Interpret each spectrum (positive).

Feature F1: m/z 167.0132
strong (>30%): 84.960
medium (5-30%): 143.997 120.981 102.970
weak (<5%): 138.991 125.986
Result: Likely inorganic or metal-containing ion. Confidence 0.80. RT = 0.6 min

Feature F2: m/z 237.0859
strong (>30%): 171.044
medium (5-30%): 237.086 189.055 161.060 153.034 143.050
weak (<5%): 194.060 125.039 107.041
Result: Probably not a sample metabolite as such: calcium adduct ion, CaC11H19NS+. Confidence 0.50. RT = 0.7 min

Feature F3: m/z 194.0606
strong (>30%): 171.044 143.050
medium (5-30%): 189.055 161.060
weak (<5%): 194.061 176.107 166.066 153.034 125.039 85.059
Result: Probably not a sample metabolite as such: calcium adduct ion, CaC7H12N3O+. Confidence 0.75. RT = 0.7 min

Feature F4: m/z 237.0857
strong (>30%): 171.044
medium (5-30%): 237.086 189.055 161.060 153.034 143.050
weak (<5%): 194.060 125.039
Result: Probably not a sample metabolite as such: calcium adduct ion, CaC11H19NS+. Confidence 0.50. RT = 0.8 min

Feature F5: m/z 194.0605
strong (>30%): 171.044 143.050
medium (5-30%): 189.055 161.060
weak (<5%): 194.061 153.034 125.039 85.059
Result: Probably not a sample metabolite as such: calcium adduct ion, CaC7H12N3O+. Confidence 0.75. RT = 0.8 min

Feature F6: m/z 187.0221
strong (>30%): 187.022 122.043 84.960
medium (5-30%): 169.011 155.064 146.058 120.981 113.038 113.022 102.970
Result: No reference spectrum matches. Formula: undetermined. Mass differences fit H2O to 169.011, C2H2O3 to 113.022. RT = 0.9 min

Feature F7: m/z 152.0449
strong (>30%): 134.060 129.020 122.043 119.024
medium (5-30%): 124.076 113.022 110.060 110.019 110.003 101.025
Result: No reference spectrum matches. Formula: undetermined. RT = 0.9 min

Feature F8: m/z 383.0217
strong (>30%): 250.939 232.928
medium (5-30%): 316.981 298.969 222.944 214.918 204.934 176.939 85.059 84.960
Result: Likely inorganic or metal-containing ion. Confidence 0.80. RT = 0.9 min

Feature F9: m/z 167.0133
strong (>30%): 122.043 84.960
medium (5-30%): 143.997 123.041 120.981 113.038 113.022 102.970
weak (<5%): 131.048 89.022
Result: Probably not a sample metabolite as such: calcium adduct ion, CaC5H7N2O2+. Confidence 0.83. RT = 0.9 min

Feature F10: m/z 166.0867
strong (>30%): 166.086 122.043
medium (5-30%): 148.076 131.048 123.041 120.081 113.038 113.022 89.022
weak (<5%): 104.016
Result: Assigned ions: 148.076 C9H10NO+, 131.048 C9H7O+, 120.081 C8H10N+. Best ion formula, uncertain: C9H12NO2+. Some main peaks are unassigned, so the spectrum may be mixed. RT = 1.0 min

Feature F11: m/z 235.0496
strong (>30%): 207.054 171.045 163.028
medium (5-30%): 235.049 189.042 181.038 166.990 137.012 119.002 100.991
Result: Probably not a sample metabolite as such: calcium adduct ion, CaC8H14NO3Na+. Confidence 0.61. RT = 1.0 min

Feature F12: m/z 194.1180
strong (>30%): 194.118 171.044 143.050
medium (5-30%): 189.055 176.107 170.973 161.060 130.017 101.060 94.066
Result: Ion formula C11H16NO2+; adduct and structure open. This scan alone may not settle the call. RT = 1.0 min

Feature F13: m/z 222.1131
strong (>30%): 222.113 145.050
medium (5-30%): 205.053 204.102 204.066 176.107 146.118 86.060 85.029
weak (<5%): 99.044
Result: Assigned ions: 204.102 C12H14NO2+, 85.029 C4H5O2+. Best ion formula, uncertain: C12H16NO3+. RT = 1.0 min

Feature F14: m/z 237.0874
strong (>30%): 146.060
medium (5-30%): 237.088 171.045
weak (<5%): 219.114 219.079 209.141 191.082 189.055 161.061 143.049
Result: Ion formula C11H13N2O4+; adduct and structure open. This scan alone may not settle the call. Confidence 0.97. RT = 1.0 min.
Structure candidates for C11H12N2O4 [M+H]+, most likely first: 31% 3-(3-hydroxy-2-oxo-2,3-dihydro-1H-indol-3-yl)-alanine, NC(CC1(O)C(=O)Nc2ccccc21)C(=O)O; 5% O=C(O)C(Cc1c[nH]c2ccc(O)cc12)NO; 4% Formylkynurenine, NC(CC(=O)c1ccccc1NC=O)C(=O)O; 60% none of these

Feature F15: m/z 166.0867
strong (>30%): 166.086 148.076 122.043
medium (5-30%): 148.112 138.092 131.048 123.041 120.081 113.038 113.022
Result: Assigned ions: 148.076 C9H10NO+, 131.048 C9H7O+. Best ion formula, uncertain: C9H12NO2+. RT = 1.0 min

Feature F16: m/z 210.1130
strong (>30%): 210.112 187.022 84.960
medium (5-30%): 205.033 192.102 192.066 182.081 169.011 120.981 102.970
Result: Assigned ions: 192.102 C11H14NO2+, 182.081 C9H12NO3+. Best ion formula, uncertain: C11H16NO3+. Some main peaks are unassigned, so the spectrum may be mixed. RT = 1.1 min

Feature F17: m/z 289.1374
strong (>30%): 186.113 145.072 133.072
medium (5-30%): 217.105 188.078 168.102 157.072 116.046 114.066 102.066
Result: Main product ions: 157.072 C5H9N4O2+, 145.072 C4H9N4O2+, 116.046 C3H6N3O2+. Ion formula C8H17N8O4+; adduct and structure open. Confidence 0.98. RT = 1.1 min

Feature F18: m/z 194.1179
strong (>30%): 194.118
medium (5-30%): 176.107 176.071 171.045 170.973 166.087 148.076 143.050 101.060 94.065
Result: Ion formula C11H16NO2+; adduct and structure open. This scan alone may not settle the call. Confidence 0.96. RT = 1.1 min.
Structure candidates for C11H15NO2 [M+H]+, most likely first: 11% ethyl 2-cyano-2-prop-2-enylpent-4-enoate, C=CCC(C#N)(CC=C)C(=O)OCC; 89% none of these

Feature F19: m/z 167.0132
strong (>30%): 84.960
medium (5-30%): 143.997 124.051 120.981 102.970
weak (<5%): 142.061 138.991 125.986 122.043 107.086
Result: Likely inorganic or metal-containing ion. This scan alone may not settle the call. Confidence 0.78. RT = 1.1 min

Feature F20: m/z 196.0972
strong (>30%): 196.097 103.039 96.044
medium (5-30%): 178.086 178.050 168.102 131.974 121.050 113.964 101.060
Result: Peaks explained: 103.039 C4H7O3+, 96.044 C5H6NO+. Ion C10H14NO3+, likely [M+H]+ of C10H13NO3; structure open. Confidence 0.83. RT = 1.1 min

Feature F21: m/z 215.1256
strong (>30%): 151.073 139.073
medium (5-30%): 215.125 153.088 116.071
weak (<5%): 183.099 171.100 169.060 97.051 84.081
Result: Tentatively 2-N,4-N-bis(methoxymethyl)-1,3,5-triazine-2,4,6-triamine, COCNc1nc(N)nc(NCOC)n1 or a related isomer (C7H14N6O2, [M+H]+). Confidence 0.51. RT = 1.1 min.
Structure candidates for C7H14N6O2 [M+H]+, most likely first: 30% 2-N,2-N-bis(methoxymethyl)-1,3,5-triazine-2,4,6-triamine, COCN(COC)c1nc(N)nc(N)n1; 30% 2-N,4-N-bis(methoxymethyl)-1,3,5-triazine-2,4,6-triamine, COCNc1nc(N)nc(NCOC)n1; 40% none of these

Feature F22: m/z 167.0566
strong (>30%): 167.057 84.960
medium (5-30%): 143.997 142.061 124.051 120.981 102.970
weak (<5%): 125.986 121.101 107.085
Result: Ion C6H7N4O2+, likely [M+H]+ of C6H6N4O2; structure open. Some main peaks are unassigned, so the spectrum may be mixed. RT = 1.1 min

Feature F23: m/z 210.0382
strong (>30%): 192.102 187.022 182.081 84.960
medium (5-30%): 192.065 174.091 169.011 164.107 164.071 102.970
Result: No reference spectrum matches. Formula: undetermined. RT = 1.1 min

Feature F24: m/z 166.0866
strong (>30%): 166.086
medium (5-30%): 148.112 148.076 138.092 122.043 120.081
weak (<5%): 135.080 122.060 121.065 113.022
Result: Assigned ions: 148.076 C9H10NO+, 138.092 C8H12NO+. Ion formula C9H12NO2+; adduct and structure open. Confidence 0.98. RT = 1.2 min

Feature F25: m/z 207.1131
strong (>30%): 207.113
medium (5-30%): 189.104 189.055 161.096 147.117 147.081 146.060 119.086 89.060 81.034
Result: Fragments: 147.081 C10H11O+, 146.060 C9H8NO+, 119.086 C9H11+, 81.034 C5H5O+. Ion C11H15N2O2+, likely [M+H]+ of C11H14N2O2; structure open. Confidence 0.76. RT = 1.2 min

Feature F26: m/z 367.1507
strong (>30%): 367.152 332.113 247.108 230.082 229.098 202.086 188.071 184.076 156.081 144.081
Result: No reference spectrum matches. Formula candidates: C17H23N2O7+ (score 0.90, explains 97%). If right, neutral C17H22N2O7, [M+H]+. If C17H23N2O7+: peaks explained: 247.108 C13H15N2O3+, 230.082 C13H12NO3+, 229.098 C13H13N2O2+. Mass differences fit H2O + NH3 to 332.113. RT = 1.2 min

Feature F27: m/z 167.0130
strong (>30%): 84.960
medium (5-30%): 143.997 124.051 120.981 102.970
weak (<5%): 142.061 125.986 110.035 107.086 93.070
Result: Likely inorganic or metal-containing ion. This scan alone may not settle the call. Confidence 0.78. RT = 1.2 min

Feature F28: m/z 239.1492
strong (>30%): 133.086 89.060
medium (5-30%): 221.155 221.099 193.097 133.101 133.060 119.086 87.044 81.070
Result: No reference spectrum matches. Formula candidates: C10H23O6+ (score 0.54, explains 53%). If right, neutral C10H22O6, [M+H]+. If C10H23O6+: fragment formulas: 119.086 C9H11+, 89.060 C4H9O2+, 87.044 C4H7O2+, 81.070 C6H9+. RT = 1.2 min

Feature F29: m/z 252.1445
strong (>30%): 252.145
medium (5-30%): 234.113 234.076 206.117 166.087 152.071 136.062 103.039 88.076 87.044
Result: Ion formula C10H22NO6+; adduct and structure open. Another ion of the same compound would help confirm this. RT = 1.2 min

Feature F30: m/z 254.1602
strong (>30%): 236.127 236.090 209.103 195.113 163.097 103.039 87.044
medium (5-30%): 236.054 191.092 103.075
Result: Ion C10H24NO6+, likely [M+NH4]+ of C10H20O6; structure open. This scan alone may not settle the call. Confidence 0.74. RT = 1.3 min

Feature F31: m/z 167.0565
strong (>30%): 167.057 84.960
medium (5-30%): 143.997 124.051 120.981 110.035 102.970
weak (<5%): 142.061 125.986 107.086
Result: Assigned ions: 124.051 C5H6N3O+, 110.035 C4H4N3O+. Best ion formula, uncertain: C6H7N4O2+. Some main peaks are unassigned, so the spectrum may be mixed. RT = 1.3 min

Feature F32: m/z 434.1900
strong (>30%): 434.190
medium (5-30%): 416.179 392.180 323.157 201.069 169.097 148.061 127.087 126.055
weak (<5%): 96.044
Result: Ion C17H32N5O4S2+, likely [M+H]+ of C17H31N5O4S2; structure open. This scan alone may not settle the call. Confidence 0.81. RT = 1.3 min

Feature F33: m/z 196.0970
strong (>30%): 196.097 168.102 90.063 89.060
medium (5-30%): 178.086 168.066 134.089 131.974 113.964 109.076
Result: Assigned ions: 168.102 C9H14NO2+, 89.060 C4H9O2+. Best ion formula, uncertain: C10H14NO3+. Confidence 0.82. RT = 1.3 min

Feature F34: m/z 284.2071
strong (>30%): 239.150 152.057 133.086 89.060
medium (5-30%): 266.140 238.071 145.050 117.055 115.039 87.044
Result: Ion C12H30NO6+, likely [M+NH4]+ of C12H26O6; structure open. Likely class: Organooxygen compounds. This scan alone may not settle the call. Confidence 0.86. RT = 1.3 min.
Structure candidates for C12H26O6 [M+NH4]+, most likely first: 49% 3,6,9,12,15-Pentaoxaheptadecan-1-ol, CCOCCOCCOCCOCCOCCO; 51% none of these

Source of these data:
Source given for the study: environmental samples
Acquired on: Q Exactive
Preparation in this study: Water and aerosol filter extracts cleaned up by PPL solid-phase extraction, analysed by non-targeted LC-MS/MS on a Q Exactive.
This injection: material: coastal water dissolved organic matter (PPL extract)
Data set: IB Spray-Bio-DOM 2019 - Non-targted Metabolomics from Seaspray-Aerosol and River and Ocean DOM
